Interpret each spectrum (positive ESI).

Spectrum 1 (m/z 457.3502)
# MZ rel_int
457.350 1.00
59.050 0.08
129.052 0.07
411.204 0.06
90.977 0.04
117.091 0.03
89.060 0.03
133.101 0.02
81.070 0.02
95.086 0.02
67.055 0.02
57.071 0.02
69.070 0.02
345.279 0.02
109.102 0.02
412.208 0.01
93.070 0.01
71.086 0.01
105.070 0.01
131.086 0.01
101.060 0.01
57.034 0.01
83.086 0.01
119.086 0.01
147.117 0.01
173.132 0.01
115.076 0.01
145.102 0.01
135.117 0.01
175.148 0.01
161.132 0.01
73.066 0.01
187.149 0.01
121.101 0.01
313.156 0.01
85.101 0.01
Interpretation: Small ions: 145.102 C11H13+, 135.117 C10H15+, 133.101 C10H13+, 131.086 C10H11+, 119.086 C9H11+, 117.091 C6H13O2+, 115.076 C6H11O2+, 109.102 C8H13+, 105.070 C8H9+, 101.060 C5H9O2+, 95.086 C7H11+, 93.070 C7H9+, 89.060 C4H9O2+, 85.101 C6H13+, 83.086 C6H11+, 81.070 C6H9+, 71.086 C5H11+, 69.070 C5H9+, 67.055 C5H7+. Retention 2468 s.

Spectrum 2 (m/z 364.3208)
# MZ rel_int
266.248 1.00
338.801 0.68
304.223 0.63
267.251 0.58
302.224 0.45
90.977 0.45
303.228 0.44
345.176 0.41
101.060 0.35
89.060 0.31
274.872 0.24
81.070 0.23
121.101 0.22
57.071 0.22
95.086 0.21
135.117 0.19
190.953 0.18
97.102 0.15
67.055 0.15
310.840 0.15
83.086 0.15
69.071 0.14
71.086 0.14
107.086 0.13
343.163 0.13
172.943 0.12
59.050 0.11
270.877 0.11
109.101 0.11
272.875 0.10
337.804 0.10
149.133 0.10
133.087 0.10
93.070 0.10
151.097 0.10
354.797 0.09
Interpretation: Ion formula probably C23H42NO2+. The call may need more than this one scan. Some main peaks are unassigned, so the spectrum may be mixed. Retention 2468 s.

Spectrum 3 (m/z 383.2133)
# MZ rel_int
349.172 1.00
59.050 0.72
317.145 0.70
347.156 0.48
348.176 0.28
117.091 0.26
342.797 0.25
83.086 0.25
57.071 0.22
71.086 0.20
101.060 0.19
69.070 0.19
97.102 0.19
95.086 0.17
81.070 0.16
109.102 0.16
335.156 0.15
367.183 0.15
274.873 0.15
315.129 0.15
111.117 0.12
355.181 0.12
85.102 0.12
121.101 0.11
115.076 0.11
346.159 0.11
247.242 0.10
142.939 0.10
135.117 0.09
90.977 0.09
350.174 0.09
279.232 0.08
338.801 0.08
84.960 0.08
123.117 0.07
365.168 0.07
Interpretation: Small ions: 135.117 C10H15+, 123.117 C9H15+, 121.101 C9H13+, 117.091 C6H13O2+, 115.076 C6H11O2+, 111.117 C8H15+, 109.102 C8H13+, 101.060 C5H9O2+, 97.102 C7H13+, 95.086 C7H11+, 85.102 C6H13+, 83.086 C6H11+, 81.070 C6H9+, 71.086 C5H11+, 69.070 C5H9+. Retention 2472 s.

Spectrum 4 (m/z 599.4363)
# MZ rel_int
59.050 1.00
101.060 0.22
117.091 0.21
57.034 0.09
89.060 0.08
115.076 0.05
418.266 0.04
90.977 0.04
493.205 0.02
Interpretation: Tentatively CC(O)COC(C)COC(C)COC(C)COC(C)COCC(C)OCC(C)OCC(C)OCC(C)OCC(C)O or a related isomer (C30H62O11, [M+H]+). Retention 2474 s.
Peak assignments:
57.034 C3H5O+
59.050 C3H7O+
89.060 C4H9O2+
101.060 C5H9O2+
115.076 C6H11O2+
117.091 C6H13O2+
Possible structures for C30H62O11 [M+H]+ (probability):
PPG (10), CC(O)COC(C)COC(C)COC(C)COC(C)COC(C)COC(C)COC(C)COC(C)COC(C)CO, p=0.30
CC(O)COC(C)COC(C)COC(C)COC(C)COCC(C)OCC(C)OCC(C)OCC(C)OCC(C)O, p=0.13
none of these, p=0.57

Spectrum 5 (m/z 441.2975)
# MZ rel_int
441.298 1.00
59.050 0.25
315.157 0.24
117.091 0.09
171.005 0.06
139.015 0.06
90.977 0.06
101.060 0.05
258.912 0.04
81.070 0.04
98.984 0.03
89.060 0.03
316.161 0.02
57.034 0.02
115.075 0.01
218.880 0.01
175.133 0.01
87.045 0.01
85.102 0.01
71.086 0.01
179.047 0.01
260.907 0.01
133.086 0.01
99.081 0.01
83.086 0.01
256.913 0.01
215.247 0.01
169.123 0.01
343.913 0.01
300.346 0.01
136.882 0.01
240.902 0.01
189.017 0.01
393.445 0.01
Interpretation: Tentatively Diisononyl phthalate, CC(C)CCCCCCOC(=O)c1ccccc1C(=O)OCCCCCCC(C)C or a related isomer (C26H42O4, [M+Na]+). Retention 2477 s.
Peak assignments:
57.034 C3H5O+
59.050 C3H7O+
71.086 C5H11+
81.070 C6H9+
85.102 C6H13+
87.045 C4H7O2+
101.060 C5H9O2+
115.075 C6H11O2+
117.091 C6H13O2+
175.133 C9H19O3+
441.298 C26H42NaO4+ precursor
Possible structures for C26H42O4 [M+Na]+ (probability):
Diisononyl phthalate, CC(C)CCCCCCOC(=O)c1ccccc1C(=O)OCCCCCCC(C)C, p=0.56
Dinonyl phthalate, CCCCCCCCCOC(=O)c1ccccc1C(=O)OCCCCCCCCC, p=0.08
Bis(3,5,5-trimethylhexyl) phthalate, CC(CCOC(=O)c1ccccc1C(=O)OCCC(C)CC(C)(C)C)CC(C)(C)C, p=0.07
none of these, p=0.29

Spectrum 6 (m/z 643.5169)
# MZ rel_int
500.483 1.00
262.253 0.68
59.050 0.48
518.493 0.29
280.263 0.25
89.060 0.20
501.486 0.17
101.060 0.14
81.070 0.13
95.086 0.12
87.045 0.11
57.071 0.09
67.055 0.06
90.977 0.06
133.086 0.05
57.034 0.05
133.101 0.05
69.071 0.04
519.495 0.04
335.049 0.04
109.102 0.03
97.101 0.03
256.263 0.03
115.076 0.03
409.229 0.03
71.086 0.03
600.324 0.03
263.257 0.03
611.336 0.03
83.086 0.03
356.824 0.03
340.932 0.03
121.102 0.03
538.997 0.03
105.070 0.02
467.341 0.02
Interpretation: Tentatively CCCCCCCCCC=CCCC=CC(O)C(COP(=O)(O)CCN)NC(=O)CCCCCCCCCCCCCCC or a related isomer (C36H71N2O5P, [M+H]+). Likely class: Sphingolipids. Retention 2479 s.
Peak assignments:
57.034 C3H5O+
57.071 C4H9+
59.050 C3H7O+
67.055 C5H7+
69.071 C5H9+
81.070 C6H9+
87.045 C4H7O2+
95.086 C7H11+
101.060 C5H9O2+
133.101 C10H13+
262.253 C18H32N+
500.483 C34H62NO+
Possible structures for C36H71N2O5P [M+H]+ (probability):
CCCCCCCCCC=CCCC=CC(O)C(COP(=O)(O)CCN)NC(=O)CCCCCCCCCCCCCCC, p=0.37
none of these, p=0.63

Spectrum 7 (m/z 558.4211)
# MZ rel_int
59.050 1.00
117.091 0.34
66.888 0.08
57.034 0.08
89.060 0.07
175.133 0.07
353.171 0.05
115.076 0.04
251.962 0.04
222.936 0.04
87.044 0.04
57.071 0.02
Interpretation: Tentatively PPG (9), CC(O)COC(C)COC(C)COC(C)COC(C)COC(C)COC(C)COC(C)COC(C)CO (C27H56O10, [M+NH4]+). Retention 2481 s.
Peak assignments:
57.034 C3H5O+
59.050 C3H7O+
89.060 C4H9O2+
115.076 C6H11O2+
117.091 C6H13O2+
175.133 C9H19O3+
Possible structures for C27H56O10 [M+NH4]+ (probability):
PPG (9), CC(O)COC(C)COC(C)COC(C)COC(C)COC(C)COC(C)COC(C)COC(C)CO, p=0.57
none of these, p=0.43

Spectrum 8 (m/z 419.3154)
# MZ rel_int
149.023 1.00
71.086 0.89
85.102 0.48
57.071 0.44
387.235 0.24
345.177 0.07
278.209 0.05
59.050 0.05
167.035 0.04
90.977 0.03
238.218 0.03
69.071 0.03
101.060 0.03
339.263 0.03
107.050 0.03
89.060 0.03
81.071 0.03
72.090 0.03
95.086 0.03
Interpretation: Candidate ion formulas, none certain: C26H43O4+, score 0.69. Under C26H43O4+: main product ions: 149.023 C8H5O3+, 85.102 C6H13+, 71.086 C5H11+, 59.050 C3H7O+, 57.071 C4H9+. Retention 2482 s.

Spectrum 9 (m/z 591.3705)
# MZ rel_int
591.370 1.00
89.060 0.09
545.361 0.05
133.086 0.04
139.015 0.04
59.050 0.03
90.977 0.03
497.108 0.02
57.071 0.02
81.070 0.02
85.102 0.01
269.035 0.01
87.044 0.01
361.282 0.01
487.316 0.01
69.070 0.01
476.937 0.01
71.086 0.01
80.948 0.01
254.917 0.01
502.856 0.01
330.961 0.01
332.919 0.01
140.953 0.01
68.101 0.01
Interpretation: Small ions: 89.060 C4H9O2+, 87.044 C4H7O2+, 85.102 C6H13+, 81.070 C6H9+, 71.086 C5H11+, 69.070 C5H9+, 57.071 C4H9+. Retention 2483 s.

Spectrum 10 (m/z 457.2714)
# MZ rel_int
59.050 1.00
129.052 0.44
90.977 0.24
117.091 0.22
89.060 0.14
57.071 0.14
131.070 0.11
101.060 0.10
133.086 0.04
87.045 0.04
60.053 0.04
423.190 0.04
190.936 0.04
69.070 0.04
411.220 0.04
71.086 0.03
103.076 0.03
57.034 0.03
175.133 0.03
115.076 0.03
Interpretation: Tentatively Diisononyl phthalate, CC(C)CCCCCCOC(=O)c1ccccc1C(=O)OCCCCCCC(C)C or a related isomer (C26H42O4, [M+K]+). Another ion of the same compound would help confirm this. Retention 2487 s.
Peak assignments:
57.071 C4H9+
59.050 C3H7O+
87.045 C4H7O2+
101.060 C5H9O2+
117.091 C6H13O2+
131.070 C6H11O3+

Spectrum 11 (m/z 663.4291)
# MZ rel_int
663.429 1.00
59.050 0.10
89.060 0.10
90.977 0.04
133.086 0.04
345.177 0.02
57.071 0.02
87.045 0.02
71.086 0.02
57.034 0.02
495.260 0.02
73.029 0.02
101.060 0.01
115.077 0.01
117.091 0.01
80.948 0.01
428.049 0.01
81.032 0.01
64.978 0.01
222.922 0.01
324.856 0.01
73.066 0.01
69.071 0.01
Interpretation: Small ions: 117.091 C6H13O2+, 101.060 C5H9O2+, 89.060 C4H9O2+, 87.045 C4H7O2+, 73.029 C3H5O2+, 71.086 C5H11+. Retention 2490 s.

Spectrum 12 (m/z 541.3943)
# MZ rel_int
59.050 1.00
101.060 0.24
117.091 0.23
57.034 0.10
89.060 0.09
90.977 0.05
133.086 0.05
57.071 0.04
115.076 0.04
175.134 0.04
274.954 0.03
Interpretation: Tentatively PPG (9), CC(O)COC(C)COC(C)COC(C)COC(C)COC(C)COC(C)COC(C)COC(C)CO (C27H56O10, [M+H]+). Likely class: Organooxygen compounds. Retention 2492 s.
Peak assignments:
57.034 C3H5O+
59.050 C3H7O+
89.060 C4H9O2+
101.060 C5H9O2+
117.091 C6H13O2+
133.086 C6H13O3+
Possible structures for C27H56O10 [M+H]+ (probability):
PPG (9), CC(O)COC(C)COC(C)COC(C)COC(C)COC(C)COC(C)COC(C)COC(C)CO, p=0.63
none of these, p=0.37

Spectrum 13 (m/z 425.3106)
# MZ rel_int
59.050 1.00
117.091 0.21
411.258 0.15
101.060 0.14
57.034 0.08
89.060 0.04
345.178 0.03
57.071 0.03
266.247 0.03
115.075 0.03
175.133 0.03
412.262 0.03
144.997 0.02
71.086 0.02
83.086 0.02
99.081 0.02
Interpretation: Likely PPG (7), CC(O)COC(C)COC(C)COC(C)COC(C)COC(C)COC(C)CO or a close isomer (C21H44O8, [M+H]+). Retention 2496 s.
Peak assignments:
57.034 C3H5O+
59.050 C3H7O+
101.060 C5H9O2+
117.091 C6H13O2+
Possible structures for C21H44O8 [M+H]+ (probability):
PPG (7), CC(O)COC(C)COC(C)COC(C)COC(C)COC(C)COC(C)CO, p=0.33
CC(O)COCC(C)OCC(C)OCC(C)OCC(C)OCC(C)OCC(C)O, p=0.06
none of these, p=0.61

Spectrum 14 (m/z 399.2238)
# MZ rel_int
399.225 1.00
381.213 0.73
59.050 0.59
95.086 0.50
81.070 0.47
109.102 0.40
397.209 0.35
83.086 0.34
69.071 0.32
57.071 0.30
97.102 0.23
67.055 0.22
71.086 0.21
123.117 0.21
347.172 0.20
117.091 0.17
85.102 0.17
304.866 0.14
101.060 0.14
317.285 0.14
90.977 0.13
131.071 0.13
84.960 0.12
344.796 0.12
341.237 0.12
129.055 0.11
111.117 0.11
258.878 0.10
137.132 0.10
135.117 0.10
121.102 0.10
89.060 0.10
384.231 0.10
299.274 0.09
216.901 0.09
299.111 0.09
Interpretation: Small ions: 135.117 C10H15+, 131.071 C6H11O3+, 129.055 C6H9O3+, 123.117 C9H15+, 121.102 C9H13+, 117.091 C6H13O2+, 111.117 C8H15+, 109.102 C8H13+, 101.060 C5H9O2+, 97.102 C7H13+, 95.086 C7H11+, 89.060 C4H9O2+, 85.102 C6H13+, 83.086 C6H11+, 81.070 C6H9+, 71.086 C5H11+, 69.071 C5H9+, 67.055 C5H7+. Retention 2499 s.

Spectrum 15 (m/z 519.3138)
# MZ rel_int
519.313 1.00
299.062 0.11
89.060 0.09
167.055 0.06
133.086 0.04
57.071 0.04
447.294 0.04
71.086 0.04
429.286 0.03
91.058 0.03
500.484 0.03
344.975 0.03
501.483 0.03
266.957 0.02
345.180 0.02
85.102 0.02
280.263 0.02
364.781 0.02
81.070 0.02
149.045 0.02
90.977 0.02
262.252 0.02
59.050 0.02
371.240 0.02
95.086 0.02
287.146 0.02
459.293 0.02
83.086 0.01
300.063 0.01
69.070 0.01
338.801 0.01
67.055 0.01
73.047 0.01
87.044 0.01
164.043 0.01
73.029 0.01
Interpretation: Reads as siloxane background ion. Retention 2499 s.

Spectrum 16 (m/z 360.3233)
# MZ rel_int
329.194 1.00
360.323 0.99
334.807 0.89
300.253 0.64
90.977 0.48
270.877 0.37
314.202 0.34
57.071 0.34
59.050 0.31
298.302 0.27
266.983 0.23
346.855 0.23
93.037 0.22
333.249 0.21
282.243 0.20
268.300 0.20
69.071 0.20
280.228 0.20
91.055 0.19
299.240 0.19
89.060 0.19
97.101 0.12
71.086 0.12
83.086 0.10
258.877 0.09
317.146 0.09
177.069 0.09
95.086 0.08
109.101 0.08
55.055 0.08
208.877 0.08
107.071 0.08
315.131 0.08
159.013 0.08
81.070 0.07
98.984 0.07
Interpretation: Composition C22H43NNaO+; not identified further. Another ion of the same compound would help confirm this. Retention 2502 s.

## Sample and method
Species: Bathymodiolus brooksi
Mass spectrometer: Q Exactive
Preparation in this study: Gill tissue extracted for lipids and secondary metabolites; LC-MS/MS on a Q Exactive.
Material: gill tissue
Title: Bathymodiolus comp
Accession: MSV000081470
